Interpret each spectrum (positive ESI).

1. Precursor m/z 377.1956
109.0654;50 "C7H9O+"
119.0862;52 "C9H11+"
171.1169;48 "C13H15+"
211.1127;58 "C15H15O+"
225.1281;51 "C16H17O+"
229.1230;58 "C15H17O2+"
238.2170;73
239.1076;49
243.1021;55 "C15H15O3+"
257.1177;58 "C16H17O3+"
271.1335;62 "C17H19O3+"
299.1280;77 "C18H19O4+ (C3H10O2 lost)"
313.1439;48 "C19H21O4+ (C2H8O2 lost)"
317.1397;61 "C18H21O5+ (C3H8O lost)"
331.1541;63
359.1490;100
359.1868;56 "C21H27O5+ (H2O lost)"
377.1980;65 "C21H29O6+ precursor"
ID: C21H29O6+; most likely C21H28O6 as [M+H]+. No structure assigned. (p = 0.83). tR 452 s.

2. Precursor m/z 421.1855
81.0709;59 "C6H9+"
83.0500;52 "C5H7O+"
93.0707;67 "C7H9+"
95.0500;50 "C6H7O+"
95.0864;51 "C7H11+"
105.0706;54 "C8H9+"
107.0861;60 "C8H11+"
109.0656;64 "C7H9O+"
119.0862;57 "C9H11+"
123.0810;53
133.1016;58
145.1016;55
283.1335;61 "C18H19O3+"
288.2904;100
297.1492;63 "C19H21O3+"
343.1544;83 "C20H23O5+ (C2H6O3 lost)"
403.1749;57
421.1902;57 "C22H29O8+ precursor"
ID: C22H29O8+; most likely C22H28O8 as [M+H]+. No structure assigned. (p = 0.86). tR 453 s.

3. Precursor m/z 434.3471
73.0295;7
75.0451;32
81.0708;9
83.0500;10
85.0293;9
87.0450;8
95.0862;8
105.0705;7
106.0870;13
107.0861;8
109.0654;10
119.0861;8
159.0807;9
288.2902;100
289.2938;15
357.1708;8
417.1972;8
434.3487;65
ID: Mass differences fit C6H10O4 to 288.2902. Formula candidates: C23H48NO6+ (score 0.75, explains 78%). Assuming C23H48NO6+: fragments: 288.2902 C17H38NO2+, 159.0807 C11H11O+, 119.0861 C9H11+, 109.0654 C7H9O+, 107.0861 C8H11+, 105.0705 C8H9+, 95.0862 C7H11+, 87.0450 C4H7O2+, 85.0293 C4H5O2+, 83.0500 C5H7O+, 81.0708 C6H9+, 75.0451 C3H7O2+, 73.0295 C3H5O2+. tR 453 s.

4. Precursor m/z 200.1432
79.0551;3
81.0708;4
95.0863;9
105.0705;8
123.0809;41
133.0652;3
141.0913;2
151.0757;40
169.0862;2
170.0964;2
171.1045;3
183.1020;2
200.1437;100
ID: Ion formula C14H18N+; adduct and structure open. tR 454 s.

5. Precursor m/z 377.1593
107.0863;41 "C8H11+"
157.1013;38 "C12H13+"
173.0966;37 "C12H13O+"
211.1131;38 "C15H15O+"
225.1281;40 "C16H17O+"
229.1227;48 "C15H17O2+"
238.2171;54
239.1085;42 "C16H15O2+"
253.1232;40 "C17H17O2+"
257.1178;49 "C16H17O3+"
271.1336;59 "C17H19O3+"
299.1283;56 "C18H19O4+ (C2H6O3 lost)"
299.1646;39 "C19H23O3+ (CH2O4 lost)"
317.1397;52 "C18H21O5+ (C2H4O2 lost)"
331.1546;48 "C19H23O5+ (CH2O2 lost)"
359.1491;69
359.1865;49
377.1602;100 "C20H25O7+ precursor"
ID: C20H25O7+; most likely C20H24O7 as [M+H]+. No structure assigned. (p = 0.71). tR 455 s.

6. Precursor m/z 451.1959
81.0708;56 "C6H9+"
93.0706;60 "C7H9+"
95.0499;57 "C6H7O+"
105.0706;53 "C8H9+"
107.0862;61 "C8H11+"
109.0655;73 "C7H9O+"
119.0861;61 "C9H11+"
123.0810;52
135.0809;57
161.0965;54 "C11H13O+"
171.1171;49 "C13H15+"
253.1237;51 "C17H17O2+"
267.1385;51 "C18H19O2+"
288.2903;100
313.1441;56 "C19H21O4+"
341.1384;52
355.1544;62 "C21H23O5+ (C2H8O4 lost)"
373.1673;56 "C21H25O6+ (C2H6O3 lost)"
ID: C23H31O9+; most likely C23H30O9 as [M+H]+. No structure assigned. (p = 0.92). tR 456 s.

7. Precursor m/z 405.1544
83.0501;34 "C5H7O+"
93.0707;33 "C7H9+"
107.0862;38 "C8H11+"
109.0656;30 "C7H9O+"
119.0862;39 "C9H11+"
133.1015;31
157.1017;32 "C12H13+"
161.0964;28 "C11H13O+"
171.1170;29 "C13H15+"
173.0963;29 "C12H13O+"
214.1594;100
215.1074;76 "C14H15O2+"
262.2534;30
267.1384;31 "C18H19O2+"
327.1588;37
341.1750;37
345.1711;30
387.1824;45
ID: Ion formula C21H25O8+; adduct and structure open. May be an in-source fragment. (p = 0.96). tR 457 s.

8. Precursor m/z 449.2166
81.0708;54 "C6H9+"
83.0501;65 "C5H7O+"
93.0707;61 "C7H9+"
95.0500;60 "C6H7O+"
95.0863;67 "C7H11+"
97.0657;54 "C6H9O+"
99.0449;56 "C5H7O2+"
107.0862;74 "C8H11+"
109.0656;68 "C7H9O+"
111.0448;54 "C6H7O2+"
119.0862;72 "C9H11+"
123.0811;63
135.0809;54
145.1015;58
211.1127;56 "C15H15O+"
269.1186;54 "C17H17O3+"
288.2900;100
371.1471;55
ID: C24H33O8+; most likely C24H32O8 as [M+H]+. No structure assigned. (p = 0.90). tR 457 s.

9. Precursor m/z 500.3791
57.0346;7 "C3H5O+"
59.0502;100 "C3H7O+"
115.0760;4
117.0916;41 "C6H13O2+"
175.1334;14 "C9H19O3+"
233.1753;5 "C12H25O4+"
ID: [M+NH4]+ of C24H50O9; best candidate, uncertain: PPG (8), CC(O)COC(C)COC(C)COC(C)COC(C)COC(C)COC(C)COC(C)CO. Class: Organooxygen compounds. (p = 0.70). tR 459 s.
Chance of each structure for C24H50O9 [M+NH4]+: PPG (8), CC(O)COC(C)COC(C)COC(C)COC(C)COC(C)COC(C)COC(C)CO, p=70%; CC(O)COC(C)COC(C)COC(C)COCC(C)OCC(C)OCC(C)OCC(C)O, p=6%; none of these, p=24%

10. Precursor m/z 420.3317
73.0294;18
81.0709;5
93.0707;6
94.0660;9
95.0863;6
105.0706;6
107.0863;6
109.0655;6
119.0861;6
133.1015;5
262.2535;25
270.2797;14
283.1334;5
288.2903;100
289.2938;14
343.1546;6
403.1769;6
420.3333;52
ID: Mass differences fit C5H8O4 to 288.2903. Fragments with one fitting formula: 119.0861 C9H11+, 109.0655 C7H9O+, 107.0863 C8H11+, 105.0706 C8H9+, 95.0863 C7H11+, 94.0660 C6H8N+, 93.0707 C7H9+, 81.0709 C6H9+. Formula candidates: C22H46NO6+ (score 0.45, explains 61%). tR 461 s.

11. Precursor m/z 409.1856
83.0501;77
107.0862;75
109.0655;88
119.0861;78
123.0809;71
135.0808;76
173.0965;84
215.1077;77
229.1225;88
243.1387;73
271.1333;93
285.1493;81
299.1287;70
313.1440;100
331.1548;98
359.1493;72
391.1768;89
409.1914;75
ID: Likely calcium adduct ion: CaC17H36NO5Cl+. (p = 0.56). tR 461 s.

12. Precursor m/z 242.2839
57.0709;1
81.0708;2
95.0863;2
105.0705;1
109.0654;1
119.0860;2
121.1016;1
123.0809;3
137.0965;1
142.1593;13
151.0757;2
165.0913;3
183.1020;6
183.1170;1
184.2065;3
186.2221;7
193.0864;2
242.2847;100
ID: Tentatively Tetrabutylammonium, CCCC[N+](CCCC)(CCCC)CCCC or a related isomer (C16H36N, [M]+). tR 463 s.

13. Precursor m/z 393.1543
107.0863;70 "C8H11+"
109.0656;76 "C7H9O+"
119.0862;74 "C9H11+"
133.1017;67
173.0966;68 "C12H13O+"
199.1123;67 "C14H15O+"
227.1075;78 "C15H15O2+"
241.1234;81 "C16H17O2+"
255.1380;79
269.1537;74
301.1433;82
315.1228;81
315.1591;100
329.1750;67
357.1687;70
375.1428;72
375.1809;100
393.1530;86 "C20H25O8+ precursor"
ID: Ion formula C20H25O8+; adduct and structure open. (p = 0.91). tR 465 s.

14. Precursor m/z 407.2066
81.0709;65 "C6H9+"
83.0501;60 "C5H7O+"
93.0708;64 "C7H9+"
107.0864;67 "C8H11+"
109.0655;70 "C7H9O+"
119.0862;73 "C9H11+"
135.0809;61
157.1017;62 "C12H13+"
227.1077;66 "C15H15O2+"
241.1233;72 "C16H17O2+"
255.1388;60 "C17H19O2+"
269.1178;63
283.1335;71
287.1287;62 "C17H19O4+"
329.1383;100
329.1757;60 "C20H25O4+ (C2H6O3 lost)"
347.1502;66 "C19H23O6+ (C3H8O lost)"
389.1549;66
ID: C22H31O7+; most likely C22H30O7 as [M+H]+. No structure assigned. (p = 0.89). tR 469 s.

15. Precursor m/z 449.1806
81.0709;35 "C6H9+"
83.0501;35 "C5H7O+"
85.0293;35 "C4H5O2+"
87.0450;64 "C4H7O2+"
93.0708;32 "C7H9+"
95.0500;33 "C6H7O+"
99.0448;34 "C5H7O2+"
107.0862;39 "C8H11+"
109.0655;34 "C7H9O+"
119.0861;33 "C9H11+"
121.1019;30
123.0809;31
135.0810;34
145.1018;30
216.1754;58
288.2904;100
289.2940;32
371.1472;33
ID: Ion formula probably C23H29O9+. This ion alone may not settle the call. (p = 0.83). tR 470 s.

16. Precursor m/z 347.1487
93.0708;51 "C7H9+"
107.0863;56 "C8H11+"
109.0656;49 "C7H9O+"
119.0862;49 "C9H11+"
149.0602;56 "C9H9O2+"
167.0710;60 "C9H11O3+"
171.1171;60 "C13H15+"
213.1287;47 "C15H17O+"
227.1081;51 "C15H15O2+"
241.1234;55 "C16H17O2+"
269.1180;51 "C17H17O3+ (C2H6O3 lost)"
283.1697;47
287.1301;55 "C17H19O4+ (C2H4O2 lost)"
301.1445;57 "C18H21O4+ (CH2O2 lost)"
301.1806;56
329.1388;51 "C19H21O5+ (H2O lost)"
329.1755;82
347.1498;100 "C19H23O6+ precursor"
ID: C19H23O6+; most likely C19H22O6 as [M+H]+. No structure assigned. (p = 0.83). tR 470 s.
Chance of each structure for C19H22O6 [M+H]+: Gibberellin A94, C=C1CC23CC1CCC2C12OC(=O)C(C)(C4OC4C1O)C2C3C(=O)O, p=4%; Hallolactone A, CC(C)c1oc(=O)cc2c1CC1OC(=O)C3(C)C(O)C4OC4C2(C)C13, p=3%; CC12C(=O)OC3CC4C5=C(CCC4C4(CCC1(O)OC4)C32)C(=O)CO5, p=3%; none of these, p=90%

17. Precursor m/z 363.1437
119.0861;48 "C9H11+"
145.1016;47
157.1015;50 "C12H13+"
171.1171;50 "C13H15+"
215.1074;55 "C14H15O2+"
225.1279;47 "C16H17O+"
229.1238;49 "C15H17O2+"
243.1017;47
243.1385;53 "C16H19O2+"
257.1181;54 "C16H17O3+"
257.1544;58 "C17H21O2+"
285.1495;73 "C18H21O3+ (CH2O4 lost)"
299.1649;64
303.1603;56
317.1757;61
327.1594;51
345.1707;100
363.1442;72 "C19H23O7+ precursor"
ID: C19H23O7+; most likely C19H22O7 as [M+H]+. No structure assigned. (p = 0.87). tR 471 s.
Chance of each structure for C19H22O7 [M+H]+: Nagilactone C, CC(C)c1oc(=O)cc2c1C(O)C1OC(=O)C3(C)C(O)C4OC4C2(C)C13, p=7%; CC1C(=O)OC2CC34C5OC(=O)C3(OC3OC(=O)C(C)C34C(C)C5C)C21, p=4%; none of these, p=89%

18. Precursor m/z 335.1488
119.0861;42 "C9H11+"
157.1016;37 "C12H13+"
159.1172;42 "C12H15+"
171.1173;37 "C13H15+"
173.0969;41 "C12H13O+"
187.1123;52 "C13H15O+"
215.1074;58 "C14H15O2+"
229.1227;60 "C15H17O2+"
243.1020;37 "C15H15O3+ (C3H8O3 lost)"
243.1388;40 "C16H19O2+ (C2H4O4 lost)"
257.1179;60 "C16H17O3+ (C2H6O3 lost)"
271.1697;45
275.1291;48 "C16H19O4+ (C2H4O2 lost)"
289.1440;47 "C17H21O4+ (CH2O2 lost)"
303.1246;37 "C17H19O5+ (CH4O lost)"
317.1389;52 "C18H21O5+ (H2O lost)"
317.1757;65
335.1492;100 "C18H23O6+ precursor"
ID: Ion formula C18H23O6+; adduct and structure open. (p = 1.00). tR 471 s.

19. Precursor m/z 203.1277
55.0553;21 "C4H7+"
67.0553;9 "C5H7+"
69.0345;6 "C4H5O+"
69.0709;5 "C5H9+"
79.0552;8 "C6H7+"
81.0708;8 "C6H9+"
83.0865;28 "C6H11+"
93.0707;7 "C7H9+"
97.1020;85 "C7H13+"
98.1052;3
107.0862;28 "C8H11+ (C2H8O4 lost)"
125.0966;100 "C8H13O+ (C2H6O3 lost)"
126.0999;5
135.0808;17
153.0914;12 "C9H13O2+ (CH6O2 lost)"
157.1226;6 "C9H17O2+ (CH2O2 lost)"
171.1020;4
203.1281;22 "C10H19O4+ precursor"
ID: Tentatively COC(=O)CCCCCCCC(=O)O or a related isomer (C10H18O4, [M+H]+). (p = 0.52). tR 471 s.
Chance of each structure for C10H18O4 [M+H]+: COC(=O)CCCCCCCC(=O)O, p=39%; Sebacic acid, O=C(O)CCCCCCCCC(=O)O, p=9%; none of these, p=52%

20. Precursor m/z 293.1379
119.0862;41 "C9H11+"
145.1017;55
159.0809;41 "C11H11O+"
159.1174;42 "C12H15+"
173.0968;74 "C12H13O+"
187.1122;68 "C13H15O+"
191.1071;42 "C12H15O2+"
201.0914;43 "C13H13O2+ (C3H8O3 lost)"
205.1230;51 "C13H17O2+ (C3H4O3 lost)"
215.1074;63 "C14H15O2+ (C2H6O3 lost)"
219.1017;43 "C13H15O3+ (C3H6O2 lost)"
233.0808;46
233.1171;81
234.1146;40
247.1331;52 "C15H19O3+ (CH2O2 lost)"
261.1118;42
275.1293;53 "C16H19O4+ (H2O lost)"
293.1400;100 "C16H21O5+ precursor"
ID: Ion formula C16H21O5+; adduct and structure open. (p = 1.00). tR 473 s.

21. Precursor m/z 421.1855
83.0500;24 "C5H7O+"
93.0707;33 "C7H9+"
95.0864;23 "C7H11+"
105.0707;23 "C8H9+"
107.0863;28 "C8H11+"
109.0655;25 "C7H9O+"
119.0861;26 "C9H11+"
145.1017;23
157.1015;23 "C12H13+"
241.1231;24 "C16H17O2+"
255.1386;24 "C17H19O2+"
283.1335;28 "C18H19O3+"
288.2903;100
289.2938;30
315.1601;23 "C19H23O4+"
343.1544;36 "C20H23O5+ (C2H6O3 lost)"
403.1739;27
421.1887;31 "C22H29O8+ precursor"
ID: C22H29O8+; most likely C22H28O8 as [M+H]+. No structure assigned. (p = 0.92). tR 473 s.

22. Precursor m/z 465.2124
81.0708;82 "C6H9+"
83.0501;93 "C5H7O+"
93.0708;78 "C7H9+"
95.0500;84 "C6H7O+"
95.0864;84 "C7H11+"
105.0707;82 "C8H9+"
107.0862;93 "C8H11+"
109.0656;100 "C7H9O+"
119.0860;88 "C9H11+"
121.1018;79
123.0810;94
133.1016;75
147.0809;77 "C10H11O+"
151.0758;75 "C9H11O2+"
159.0809;77 "C11H11O+"
161.0967;74 "C11H13O+"
288.2907;86
447.2036;86 "C24H31O8+ (H2O lost)"
ID: C24H33O9+; most likely C24H32O9 as [M+H]+. No structure assigned. (p = 0.87). tR 473 s.

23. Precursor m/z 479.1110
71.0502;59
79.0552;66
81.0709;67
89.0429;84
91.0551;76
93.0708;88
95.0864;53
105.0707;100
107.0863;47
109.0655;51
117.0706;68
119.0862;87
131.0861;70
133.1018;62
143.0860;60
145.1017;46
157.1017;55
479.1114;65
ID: Fragments with one fitting formula: 157.1017 C12H13+, 143.0860 C11H11+, 131.0861 C10H11+, 119.0862 C9H11+, 117.0706 C9H9+, 109.0655 C7H9O+, 107.0863 C8H11+, 105.0707 C8H9+, 95.0864 C7H11+, 93.0708 C7H9+, 91.0551 C7H7+, 81.0709 C6H9+, 79.0552 C6H7+. Often a marker: 91.0551 (benzyl or tropylium); isomers are possible. Formula candidates: C21H23N2O9S+ (score 0.31, explains 95%); C29H19O7+ (score 0.14, explains 89%). tR 474 s.

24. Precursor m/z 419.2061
81.0709;40 "C6H9+"
83.0501;39 "C5H7O+"
93.0708;38 "C7H9+"
95.0500;32 "C6H7O+"
95.0865;36 "C7H11+"
105.0707;31 "C8H9+"
107.0863;37 "C8H11+"
109.0655;39 "C7H9O+"
111.0448;41 "C6H7O2+"
113.0604;34 "C6H9O2+"
119.0861;38 "C9H11+"
121.1017;32
123.0810;36
133.1019;32
135.0810;36
201.1128;75 "C10H17O4+"
288.2906;100
341.1383;32
ID: C23H31O7+; most likely C23H30O7 as [M+H]+. No structure assigned. (p = 0.82). tR 474 s.

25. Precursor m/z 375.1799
81.0708;41 "C6H9+"
93.0708;40 "C7H9+"
107.0863;47 "C8H11+"
109.0655;49 "C7H9O+"
119.0861;48 "C9H11+"
133.1014;41
135.0810;40
145.1015;43
173.0962;43 "C12H13O+"
241.1233;39 "C16H17O2+"
255.1390;42 "C17H19O2+"
269.1185;42 "C17H17O3+"
269.1544;51 "C18H21O2+"
297.1486;55
315.1601;56 "C19H23O4+ (C2H4O2 lost)"
329.1759;60 "C20H25O4+ (CH2O2 lost)"
357.1698;60
375.1815;100 "C21H27O6+ precursor"
ID: C21H27O6+; most likely C21H26O6 as [M+H]+. No structure assigned. (p = 0.82). tR 476 s.

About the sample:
Source given for the study: environmental samples
Extract: PPL solid-phase extraction
Material: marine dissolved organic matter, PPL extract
Method: laboratory 12
Project: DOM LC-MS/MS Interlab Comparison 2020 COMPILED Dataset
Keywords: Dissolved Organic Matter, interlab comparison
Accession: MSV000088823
